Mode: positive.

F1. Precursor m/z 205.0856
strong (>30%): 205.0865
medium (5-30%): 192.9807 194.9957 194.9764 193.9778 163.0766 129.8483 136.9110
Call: Best ion formula, uncertain: C12H13O3+. A better scan would help confirm this. RT 6.6 min.

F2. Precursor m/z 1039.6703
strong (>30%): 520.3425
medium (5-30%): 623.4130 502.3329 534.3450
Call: Best ion formula, uncertain: C52H101N2O14P2+. A better scan would help confirm this. Some main peaks are unassigned, so the spectrum may be mixed. RT 6.8 min.

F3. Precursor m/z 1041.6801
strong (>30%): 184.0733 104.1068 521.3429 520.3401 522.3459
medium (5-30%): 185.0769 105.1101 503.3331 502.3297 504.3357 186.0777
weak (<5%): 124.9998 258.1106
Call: Best ion formula, uncertain: C52H101N2O14P2+. What was isolated is the M+2 isotope of that ion. RT 6.9 min.

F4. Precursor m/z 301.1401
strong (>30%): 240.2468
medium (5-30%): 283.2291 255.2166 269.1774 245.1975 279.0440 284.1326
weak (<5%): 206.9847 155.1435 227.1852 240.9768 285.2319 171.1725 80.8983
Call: Best ion formula, uncertain: C16H22NaO4+. A better scan would help confirm this. Some main peaks are unassigned, so the spectrum may be mixed. RT 6.9 min.

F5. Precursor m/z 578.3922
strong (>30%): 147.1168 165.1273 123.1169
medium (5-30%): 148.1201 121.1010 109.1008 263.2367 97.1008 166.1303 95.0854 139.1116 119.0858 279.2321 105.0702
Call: Small ions: 165.1273 C11H17O+, 147.1168 C11H15+, 139.1116 C9H15O+, 123.1169 C9H15+, 121.1010 C9H13+, 119.0858 C9H11+, 109.1008 C8H13+, 105.0702 C8H9+, 97.1008 C7H13+, 95.0854 C7H11+. No formula scored well. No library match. RT 7.0 min.

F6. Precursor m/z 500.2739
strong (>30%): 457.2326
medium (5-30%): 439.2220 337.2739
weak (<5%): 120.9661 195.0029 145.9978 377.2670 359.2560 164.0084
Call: A weak lead: LPE 18:2, C23H44NO7P, [M+Na]+. RT 7.0 min.
Assigned peaks: 457.2326: C21H39NaO7P+ loss of C2H5N; 439.2220: C21H37NaO6P+ loss of C2H7NO; 337.2739: C21H37O3+

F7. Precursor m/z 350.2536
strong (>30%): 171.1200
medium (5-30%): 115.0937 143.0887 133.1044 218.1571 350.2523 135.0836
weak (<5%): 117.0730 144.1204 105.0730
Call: Tentative formulas, best first: C18H40NOS2+ (score 0.20, explains 82%). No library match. RT 7.1 min.

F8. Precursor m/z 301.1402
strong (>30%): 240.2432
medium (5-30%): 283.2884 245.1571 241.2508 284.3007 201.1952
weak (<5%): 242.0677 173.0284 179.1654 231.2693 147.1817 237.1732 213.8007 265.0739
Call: Composition C16H22NaO4+; not identified further. This ion alone may not settle the call. Some main peaks are unassigned, so the spectrum may be mixed. RT 7.2 min.

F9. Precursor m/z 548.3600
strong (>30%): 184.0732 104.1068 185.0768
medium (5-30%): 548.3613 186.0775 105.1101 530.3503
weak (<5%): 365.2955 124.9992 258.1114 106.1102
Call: A weak lead: LPC 20:3, C28H52NO7P, [M+H]+. What was isolated is the M+2 isotope of that ion. RT 7.3 min.

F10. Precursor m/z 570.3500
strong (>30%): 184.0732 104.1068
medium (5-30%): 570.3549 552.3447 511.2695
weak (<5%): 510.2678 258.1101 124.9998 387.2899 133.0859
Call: Small ions: 104.1068 C5H14NO+. Possible markers: 104.1068 (choline). Tentative formulas, best first: C30H49N3NaO6+ (score 0.15, explains 81%). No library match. RT 7.3 min.

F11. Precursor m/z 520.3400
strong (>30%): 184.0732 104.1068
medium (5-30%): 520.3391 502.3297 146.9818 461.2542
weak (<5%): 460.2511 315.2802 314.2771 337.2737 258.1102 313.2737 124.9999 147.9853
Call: Ion C26H51NO7P+, likely [M+H]+ of C26H50NO7P; structure open. Class: Glycerophospholipids. RT 7.3 min.
Assigned peaks: 520.3391: precursor; 502.3297: C26H49NO6P+ loss of H2O; 184.0732: C5H15NO4P+; 104.1068: C5H14NO+

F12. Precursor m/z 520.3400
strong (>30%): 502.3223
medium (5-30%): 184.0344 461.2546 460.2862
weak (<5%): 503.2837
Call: Best ion formula, uncertain: C26H51NO7P+. A better scan would help confirm this. RT 7.3 min.

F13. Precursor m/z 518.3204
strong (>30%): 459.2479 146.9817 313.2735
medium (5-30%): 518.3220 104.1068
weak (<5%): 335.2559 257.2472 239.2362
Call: A weak lead: LPC 16:0, C24H50NO7P, [M+Na]+. RT 7.3 min.
Assigned peaks: 518.3220: precursor; 459.2479: C21H41NaO7P+ loss of C3H9N; 313.2735: C19H37O3+; 146.9817: C2H5NaO4P+; 104.1068: C5H14NO+

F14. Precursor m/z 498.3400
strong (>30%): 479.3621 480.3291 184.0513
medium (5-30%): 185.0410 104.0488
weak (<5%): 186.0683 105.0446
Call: Best ion formula, uncertain: C27H48NO7+. A better scan would help confirm this. Some main peaks are unassigned, so the spectrum may be mixed. RT 7.5 min.

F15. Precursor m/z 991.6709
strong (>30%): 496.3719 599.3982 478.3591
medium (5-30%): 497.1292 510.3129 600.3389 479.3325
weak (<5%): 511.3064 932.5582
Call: Composition C48H101N2O14P2+; not identified further. A better scan would help confirm this. RT 7.5 min.
Assigned peaks: 510.3129: C31H45NO3P+

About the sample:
Instrument: LTQ Velos ETD
This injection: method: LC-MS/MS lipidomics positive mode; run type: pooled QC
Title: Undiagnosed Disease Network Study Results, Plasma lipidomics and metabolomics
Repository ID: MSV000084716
